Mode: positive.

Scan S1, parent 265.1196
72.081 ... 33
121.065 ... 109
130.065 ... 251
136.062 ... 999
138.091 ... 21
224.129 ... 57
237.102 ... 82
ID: Tentatively c1ccc2c(CNc3ncnc4nc[nH]c34)c[nH]c2c1 (C14H12N6, [M+H]+). Estimated probability 0.60. Observed at 152 s.
Chance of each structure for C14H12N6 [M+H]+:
- 0.60 c1ccc2c(CNc3ncnc4nc[nH]c34)c[nH]c2c1
- 0.40 none of these
Annotated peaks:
- 130.065: C9H8N+ (loss of C5H5N5)
- 136.062: C5H6N5+ (loss of C9H7N)

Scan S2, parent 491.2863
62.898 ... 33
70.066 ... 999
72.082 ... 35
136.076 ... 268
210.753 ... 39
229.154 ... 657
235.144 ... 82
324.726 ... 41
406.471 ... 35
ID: Likely formula C25H38N4O6 ([M+H]+, ion C25H39N4O6+). Estimated probability 0.86. Observed at 153 s.
Chance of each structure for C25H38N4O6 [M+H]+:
- 0.18 tyrosyl-l-valyl-l-prolyl-l-leucine, CC(C)CC(NC(=O)C1CCCN1C(=O)C(NC(=O)C(N)Cc1ccc(O)cc1)C(C)C)C(=O)O
- 0.03 CCC(C)C(NC(=O)C1CCCN1C(=O)C(NC(=O)C(N)Cc1ccc(O)cc1)C(C)C)C(=O)O (in silico)
- 0.79 none of these
Annotated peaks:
- 70.066: C4H8N+
- 136.076: C8H10NO+
- 229.154: C11H21N2O3+
- 235.144: C13H19N2O2+

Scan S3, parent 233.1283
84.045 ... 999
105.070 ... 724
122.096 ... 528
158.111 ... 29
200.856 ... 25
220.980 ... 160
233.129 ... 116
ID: [M+H]+ of C13H16N2O2, probably 5-oxo-N-(2-phenylethyl)pyrrolidine-2-carboxamide, O=C1CCC(C(=O)NCCc2ccccc2)N1. Estimated probability 0.75. Observed at 154 s.
Chance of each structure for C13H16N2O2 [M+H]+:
- 0.75 5-oxo-N-(2-phenylethyl)pyrrolidine-2-carboxamide, O=C1CCC(C(=O)NCCc2ccccc2)N1
- 0.25 none of these
Annotated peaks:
- 84.045: C4H6NO+ (piece *C1CCC(=O)N1)
- 105.070: C8H9+ (piece *CCc1ccccc1)
- 122.096: C8H12N+ (piece *NCCc1ccccc1)
- 233.129: precursor

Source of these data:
Source: Bacillus subtilis
Mass spectrometer: Q Exactive HF
Preparation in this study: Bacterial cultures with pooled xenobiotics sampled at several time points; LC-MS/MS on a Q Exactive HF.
Sample: time: time point 1; method: Q Exactive HF
Dataset: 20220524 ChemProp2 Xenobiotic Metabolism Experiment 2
